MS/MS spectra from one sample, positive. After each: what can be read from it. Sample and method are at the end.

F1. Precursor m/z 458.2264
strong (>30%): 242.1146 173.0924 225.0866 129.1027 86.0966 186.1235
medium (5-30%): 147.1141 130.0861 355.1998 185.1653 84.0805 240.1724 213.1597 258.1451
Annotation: By mass alone: 173.0924 C7H13N2O3+, 129.1027 C6H13N2O+, 86.0966 C5H12N+, 84.0805 C5H10N+. Retention time: 3.2 min.

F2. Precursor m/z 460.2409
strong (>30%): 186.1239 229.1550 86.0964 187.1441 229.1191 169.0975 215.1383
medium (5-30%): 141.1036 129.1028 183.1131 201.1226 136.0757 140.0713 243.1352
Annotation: Best ion formula, uncertain: C19H34N5O8+. This spectrum alone may not be enough to confirm it. Confidence 0.58. Retention time: 3.3 min.
Annotated peaks: 243.1352 = C11H19N2O4+ | 229.1550 = C11H21N2O3+ | 229.1191 = C10H17N2O4+ | 187.1441 = C9H19N2O2+ | 186.1239 = C8H16N3O2+ | 183.1131 = C9H15N2O2+ | 169.0975 = C8H13N2O2+ | 140.0713 = C7H10NO2+ | 136.0757 = C8H10NO+ | 129.1028 = C6H13N2O+ | 86.0964 = C5H12N+

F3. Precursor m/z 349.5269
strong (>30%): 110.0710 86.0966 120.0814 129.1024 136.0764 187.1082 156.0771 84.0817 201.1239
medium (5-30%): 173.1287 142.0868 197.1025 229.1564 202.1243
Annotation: By mass alone: 142.0868 C7H12NO2+, 136.0764 C8H10NO+, 129.1024 C6H13N2O+, 120.0814 C8H10N+, 110.0710 C5H8N3+, 86.0966 C5H12N+. Retention time: 3.4 min.

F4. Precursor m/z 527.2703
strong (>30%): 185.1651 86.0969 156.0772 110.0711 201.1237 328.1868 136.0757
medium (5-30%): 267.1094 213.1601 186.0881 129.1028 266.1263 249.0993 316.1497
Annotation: By mass alone: 156.0772 C6H10N3O2+, 136.0757 C8H10NO+, 129.1028 C6H13N2O+, 110.0711 C5H8N3+, 86.0969 C5H12N+. Retention time: 3.4 min.

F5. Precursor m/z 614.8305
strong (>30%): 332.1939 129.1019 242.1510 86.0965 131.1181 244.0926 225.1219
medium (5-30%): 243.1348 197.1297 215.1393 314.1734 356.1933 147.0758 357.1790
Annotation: By mass alone: 131.1181 C6H15N2O+, 86.0965 C5H12N+. Retention time: 3.4 min.

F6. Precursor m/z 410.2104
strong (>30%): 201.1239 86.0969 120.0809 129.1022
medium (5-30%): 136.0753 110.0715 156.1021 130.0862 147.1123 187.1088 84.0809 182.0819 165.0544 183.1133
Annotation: By mass alone: 156.1021 C8H14NO2+, 130.0862 C6H12NO2+, 129.1022 C6H13N2O+, 120.0809 C8H10N+, 110.0715 C5H8N3+, 86.0969 C5H12N+, 84.0809 C5H10N+. Retention time: 3.4 min.

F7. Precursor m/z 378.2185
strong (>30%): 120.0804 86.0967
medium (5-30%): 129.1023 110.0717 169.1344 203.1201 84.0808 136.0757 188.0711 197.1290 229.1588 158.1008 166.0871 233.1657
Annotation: By mass alone: 169.1344 C9H17N2O+, 166.0871 C9H12NO2+, 136.0757 C8H10NO+, 129.1023 C6H13N2O+, 120.0804 C8H10N+, 110.0717 C5H8N3+, 86.0967 C5H12N+, 84.0808 C5H10N+. Tentative formulas, best first: C23H28N3O2+ 0.47. Retention time: 3.5 min.

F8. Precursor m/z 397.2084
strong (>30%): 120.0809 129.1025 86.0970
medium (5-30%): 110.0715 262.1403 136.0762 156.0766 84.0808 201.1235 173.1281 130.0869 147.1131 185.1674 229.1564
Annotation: Best ion formula, uncertain: C18H29N4O6+. Confidence 0.54. Retention time: 3.5 min.
Annotated peaks: 262.1403 = C10H20N3O5+ | 201.1235 = C9H17N2O3+ | 173.1281 = C8H17N2O2+ | 156.0766 = C6H10N3O2+ | 147.1131 = C6H15N2O2+ | 136.0762 = C8H10NO+ | 130.0869 = C6H12NO2+ | 129.1025 = C6H13N2O+ | 120.0809 = C8H10N+ | 110.0715 = C5H8N3+ | 86.0970 = C5H12N+ | 84.0808 = C5H10N+

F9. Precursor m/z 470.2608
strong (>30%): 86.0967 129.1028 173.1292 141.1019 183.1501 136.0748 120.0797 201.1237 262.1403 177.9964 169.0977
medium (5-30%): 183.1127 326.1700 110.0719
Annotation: Best ion formula, uncertain: C21H36N5O7+. Another ion of the same compound would help confirm this. Confidence 0.72. Retention time: 3.5 min.
Annotated peaks: 262.1403 = C10H20N3O5+ | 201.1237 = C9H17N2O3+ | 183.1501 = C10H19N2O+ | 183.1127 = C9H15N2O2+ | 173.1292 = C8H17N2O2+ | 169.0977 = C8H13N2O2+ | 141.1019 = C7H13N2O+ | 136.0748 = C6H8N4+• | 129.1028 = C6H13N2O+ | 110.0719 = C5H8N3+ | 86.0967 = C5H12N+

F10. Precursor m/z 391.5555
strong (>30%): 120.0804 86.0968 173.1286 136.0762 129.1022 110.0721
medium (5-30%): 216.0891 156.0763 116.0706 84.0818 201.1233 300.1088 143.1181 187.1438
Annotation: By mass alone: 173.1286 C8H17N2O2+, 143.1181 C7H15N2O+, 136.0762 C8H10NO+, 129.1022 C6H13N2O+, 120.0804 C8H10N+, 116.0706 C5H10NO2+, 86.0968 C5H12N+. Retention time: 3.6 min.

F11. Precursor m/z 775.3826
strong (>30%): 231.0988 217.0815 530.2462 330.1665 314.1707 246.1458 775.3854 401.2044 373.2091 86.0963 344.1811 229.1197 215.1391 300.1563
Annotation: By mass alone: 86.0963 C5H12N+. Retention time: 3.6 min.

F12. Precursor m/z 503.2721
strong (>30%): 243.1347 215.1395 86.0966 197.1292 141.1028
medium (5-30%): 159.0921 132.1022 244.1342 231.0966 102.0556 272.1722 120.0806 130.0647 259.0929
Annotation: Likely formula C22H38N4O9 ([M+H]+, ion C22H39N4O9+). Confidence 0.86. Retention time: 3.6 min.
Possible structures for C22H38N4O9 [M+H]+ (probability): CC(C)CC(N)C(=O)NC(CCC(=O)O)C(=O)NC(CCC(=O)O)C(=O)NC(CC(C)C)C(=O)O 18% | CCC(C)C(N)C(=O)NC(CCC(=O)O)C(=O)NC(CCC(=O)O)C(=O)NC(C(=O)O)C(C)CC (in silico) 4% | none of these 78%
Annotated peaks: 259.0929 = C10H15N2O6+ | 244.1342 = C15H18NO2+ | 243.1347 = C11H19N2O4+ | 215.1395 = C10H19N2O3+ | 197.1292 = C10H17N2O2+ | 159.0921 = C10H11N2+ | 141.1028 = C7H13N2O+ | 132.1022 = C6H14NO2+ | 130.0647 = C9H8N+ | 120.0806 = C8H10N+ | 102.0556 = C4H8NO2+ | 86.0966 = C5H12N+

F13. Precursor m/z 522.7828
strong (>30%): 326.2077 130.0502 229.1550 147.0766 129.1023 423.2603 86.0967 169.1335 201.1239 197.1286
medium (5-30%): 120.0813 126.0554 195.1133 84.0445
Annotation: By mass alone: 147.0766 C5H11N2O3+, 130.0502 C5H8NO3+, 129.1023 C6H13N2O+, 126.0554 C6H8NO2+, 120.0813 C8H10N+, 86.0967 C5H12N+, 84.0445 C4H6NO+. Retention time: 3.7 min.

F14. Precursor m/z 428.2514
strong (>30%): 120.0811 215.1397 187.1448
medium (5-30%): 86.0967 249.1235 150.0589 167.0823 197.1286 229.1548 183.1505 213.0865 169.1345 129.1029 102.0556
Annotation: By mass alone: 169.1345 C9H17N2O+, 167.0823 C8H11N2O2+, 129.1029 C6H13N2O+, 120.0811 C8H10N+, 102.0556 C4H8NO2+, 86.0967 C5H12N+. Retention time: 3.7 min.

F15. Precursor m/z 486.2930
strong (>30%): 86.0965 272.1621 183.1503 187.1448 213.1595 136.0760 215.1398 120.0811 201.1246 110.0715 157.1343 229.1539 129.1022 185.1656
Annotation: Best ion formula, uncertain: C22H40N5O7+. A better scan would help confirm this. Confidence 0.59. Retention time: 3.7 min.
Annotated peaks: 215.1398 = C10H19N2O3+ | 213.1595 = C11H21N2O2+ | 201.1246 = C9H17N2O3+ | 187.1448 = C9H19N2O2+ | 185.1656 = C10H21N2O+ | 183.1503 = C10H19N2O+ | 157.1343 = C8H17N2O+ | 136.0760 = C8H10NO+ | 129.1022 = C6H13N2O+ | 120.0811 = C8H10N+ | 110.0715 = C5H8N3+ | 86.0965 = C5H12N+

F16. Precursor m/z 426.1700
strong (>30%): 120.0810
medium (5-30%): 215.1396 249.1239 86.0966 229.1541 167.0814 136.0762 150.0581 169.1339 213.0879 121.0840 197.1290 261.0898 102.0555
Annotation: Likely Phe-Glu-Met, CSCCC(NC(=O)C(CCC(=O)O)NC(=O)C(N)Cc1ccccc1)C(=O)O or a close isomer (C19H27N3O6S, [M+H]+). Confidence 0.77. Retention time: 3.7 min.
Possible structures for C19H27N3O6S [M+H]+ (probability): Phe-Glu-Met, CSCCC(NC(=O)C(CCC(=O)O)NC(=O)C(N)Cc1ccccc1)C(=O)O 77% | none of these 23%
Annotated peaks: 249.1239 = C13H17N2O3+ | 215.1396 = C10H19N2O3+ | 213.0879 = C9H13N2O4+ | 197.1290 = C10H17N2O2+ | 169.1339 = C9H17N2O+ | 167.0814 = C8H11N2O2+ | 150.0581 = C5H12NO2S+ | 136.0762 = C8H10NO+ | 120.0810 = C8H10N+ | 102.0555 = C4H8NO2+ | 86.0966 = C5H12N+

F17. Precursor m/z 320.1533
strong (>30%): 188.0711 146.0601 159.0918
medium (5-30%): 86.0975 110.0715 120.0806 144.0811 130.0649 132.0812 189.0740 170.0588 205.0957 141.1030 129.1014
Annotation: By mass alone: 159.0918 C10H11N2+, 144.0811 C10H10N+, 141.1030 C7H13N2O+, 132.0812 C9H10N+, 130.0649 C9H8N+, 120.0806 C8H10N+, 110.0715 C5H8N3+. Retention time: 3.8 min.

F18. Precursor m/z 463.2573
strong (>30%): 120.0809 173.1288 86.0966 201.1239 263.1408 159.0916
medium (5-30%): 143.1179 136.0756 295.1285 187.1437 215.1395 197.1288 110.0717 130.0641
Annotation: Likely formula C23H34N4O6 ([M+H]+, ion C23H35N4O6+). Confidence 0.76. Retention time: 3.9 min.
Possible structures for C23H34N4O6 [M+H]+ (probability): CCC(C)C(NC(=O)C(N)CO)C(=O)N1CCCC1C(=O)NC(Cc1ccccc1)C(=O)O (in silico) 6% | CC(C)CC(NC(=O)C(N)CO)C(=O)N1CCCC1C(=O)NC(Cc1ccccc1)C(=O)O (in silico) 5% | none of these 89%
Annotated peaks: 295.1285 = C14H19N2O5+ | 215.1395 = C10H19N2O3+ | 201.1239 = C9H17N2O3+ | 197.1288 = C10H17N2O2+ | 187.1437 = C9H19N2O2+ | 173.1288 = C8H17N2O2+ | 159.0916 = C10H11N2+ | 143.1179 = C7H15N2O+ | 136.0756 = C8H10NO+ | 120.0809 = C8H10N+ | 110.0717 = C5H8N3+ | 86.0966 = C5H12N+

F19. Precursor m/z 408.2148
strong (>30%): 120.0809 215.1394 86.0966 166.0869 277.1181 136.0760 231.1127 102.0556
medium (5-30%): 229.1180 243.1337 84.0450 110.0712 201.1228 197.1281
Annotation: Likely formula C20H29N3O6 ([M+H]+, ion C20H30N3O6+). Confidence 0.97. Retention time: 3.9 min.
Possible structures for C20H29N3O6 [M+H]+ (probability): Ile-Glu-Phe, CCC(C)C(N)C(=O)NC(CCC(=O)O)C(=O)NC(Cc1ccccc1)C(=O)O 17% | Leu-Glu-Phe, CC(C)CC(N)C(=O)NC(CCC(=O)O)C(=O)NC(Cc1ccccc1)C(=O)O 13% | none of these 70%
Annotated peaks: 277.1181 = C14H17N2O4+ | 243.1337 = C11H19N2O4+ | 231.1127 = C13H15N2O2+ | 229.1180 = C10H17N2O4+ | 215.1394 = C10H19N2O3+ | 201.1228 = C9H17N2O3+ | 197.1281 = C10H17N2O2+ | 166.0869 = C9H12NO2+ | 136.0760 = C8H10NO+ | 120.0809 = C8H10N+ | 110.0712 = C5H8N3+ | 102.0556 = C4H8NO2+ | 86.0966 = C5H12N+ | 84.0450 = C4H6NO+

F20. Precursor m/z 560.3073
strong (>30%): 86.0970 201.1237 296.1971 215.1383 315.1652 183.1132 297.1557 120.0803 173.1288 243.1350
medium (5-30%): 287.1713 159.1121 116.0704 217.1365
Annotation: By mass alone: 173.1288 C8H17N2O2+, 116.0704 C5H10NO2+, 86.0970 C5H12N+. Retention time: 3.9 min.

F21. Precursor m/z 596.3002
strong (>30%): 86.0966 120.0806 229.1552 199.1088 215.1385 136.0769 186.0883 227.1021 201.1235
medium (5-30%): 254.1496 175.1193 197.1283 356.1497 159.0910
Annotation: By mass alone: 120.0806 C8H10N+, 86.0966 C5H12N+. Retention time: 4.0 min.

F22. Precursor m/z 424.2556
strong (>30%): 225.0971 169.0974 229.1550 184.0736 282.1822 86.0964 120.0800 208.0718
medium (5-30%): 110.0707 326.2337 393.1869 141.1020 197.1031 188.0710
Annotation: By mass alone: 169.0974 C8H13N2O2+, 86.0964 C5H12N+. Retention time: 4.0 min.

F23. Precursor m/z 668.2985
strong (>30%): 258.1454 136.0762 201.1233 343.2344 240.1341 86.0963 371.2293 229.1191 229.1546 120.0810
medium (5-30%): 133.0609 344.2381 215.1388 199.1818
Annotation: By mass alone: 136.0762 C8H10NO+, 120.0810 C8H10N+, 86.0963 C5H12N+. Retention time: 4.1 min.

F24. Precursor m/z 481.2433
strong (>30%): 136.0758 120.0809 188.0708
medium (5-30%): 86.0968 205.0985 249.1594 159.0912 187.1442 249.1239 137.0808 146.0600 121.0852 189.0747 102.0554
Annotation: By mass alone: 136.0758 C8H10NO+, 120.0809 C8H10N+, 102.0554 C4H8NO2+, 86.0968 C5H12N+. Retention time: 4.1 min.

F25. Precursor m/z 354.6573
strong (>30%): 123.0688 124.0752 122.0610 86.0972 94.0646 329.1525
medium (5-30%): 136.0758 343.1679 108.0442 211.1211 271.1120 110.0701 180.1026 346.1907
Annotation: By mass alone: 136.0758 C8H10NO+, 86.0972 C5H12N+. Retention time: 4.1 min.

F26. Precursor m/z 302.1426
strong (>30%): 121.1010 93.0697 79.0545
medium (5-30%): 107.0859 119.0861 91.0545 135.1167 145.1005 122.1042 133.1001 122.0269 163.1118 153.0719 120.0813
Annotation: Best ion formula, uncertain: C14H24NO4S+. Confidence 0.56. Retention time: 4.2 min.
Annotated peaks: 163.1118 = C11H15O+ | 145.1005 = C11H13+ | 135.1167 = C10H15+ | 122.0269 = C3H8NO2S+ | 121.1010 = C9H13+ | 120.0813 = C8H10N+ | 119.0861 = C9H11+ | 107.0859 = C8H11+ | 93.0697 = C7H9+ | 91.0545 = C7H7+ | 79.0545 = C6H7+

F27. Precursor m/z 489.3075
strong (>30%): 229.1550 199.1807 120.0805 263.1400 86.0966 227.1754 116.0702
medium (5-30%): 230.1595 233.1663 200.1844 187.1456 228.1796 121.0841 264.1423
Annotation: Likely formula C26H40N4O5 ([M+H]+, ion C26H41N4O5+). Confidence 0.84. Retention time: 4.2 min.
Annotated peaks: 263.1400 = C14H19N2O3+ | 229.1550 = C11H21N2O3+ | 227.1754 = C12H23N2O2+ | 199.1807 = C11H23N2O+ | 120.0805 = C8H10N+ | 116.0702 = C5H10NO2+ | 86.0966 = C5H12N+

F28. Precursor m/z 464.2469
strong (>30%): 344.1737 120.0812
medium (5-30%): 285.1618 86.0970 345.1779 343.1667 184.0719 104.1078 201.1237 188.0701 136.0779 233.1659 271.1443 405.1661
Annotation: By mass alone: 120.0812 C8H10N+, 104.1078 C5H14NO+, 86.0970 C5H12N+. Retention time: 4.3 min.

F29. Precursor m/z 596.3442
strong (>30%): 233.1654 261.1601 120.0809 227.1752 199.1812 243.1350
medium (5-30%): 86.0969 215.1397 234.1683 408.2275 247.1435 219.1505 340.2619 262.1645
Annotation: Best ion formula, uncertain: C32H46N5O6+. Confidence 0.61. Retention time: 4.4 min.
Possible structures for C32H45N5O6 [M+H]+ (probability): CCC(C)C(NC(=O)C(NC(=O)C(N)Cc1ccccc1)C(C)C)C(=O)NC(Cc1ccccc1)C(=O)NC(C)C(=O)O 7% | CCC(C)C(NC(=O)CNC(=O)C(Cc1ccccc1)NC(=O)C(CC(C)C)NC(=O)C(N)Cc1ccccc1)C(=O)O (in silico) 5% | CC(C)CC(NC(=O)C(Cc1ccccc1)NC(=O)C(NC(=O)C(N)Cc1ccccc1)C(C)C)C(=O)NC(C)C(=O)O 5% | CC(C)CC(NC(=O)C(N)Cc1ccccc1)C(=O)NC(Cc1ccccc1)C(=O)NC(C)C(=O)NC(C(=O)O)C(C)C 4% | none of these 79%
Annotated peaks: 408.2275 = C24H30N3O3+ | 261.1601 = C15H21N2O2+ | 243.1350 = C11H19N2O4+ | 233.1654 = C14H21N2O+ | 227.1752 = C12H23N2O2+ | 219.1505 = C13H19N2O+ | 215.1397 = C10H19N2O3+ | 199.1812 = C11H23N2O+ | 120.0809 = C8H10N+ | 86.0969 = C5H12N+

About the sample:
Species: Kyphosus
Mass spectrometer: maXis
Sample metadata: material: gut digesta; extract: 50% MeOH/H2O; gut section: midgut 1; method: polar C18, ESI positive, DDA, maXis HD
Data set: Fishgut Samples from Kona June 2019
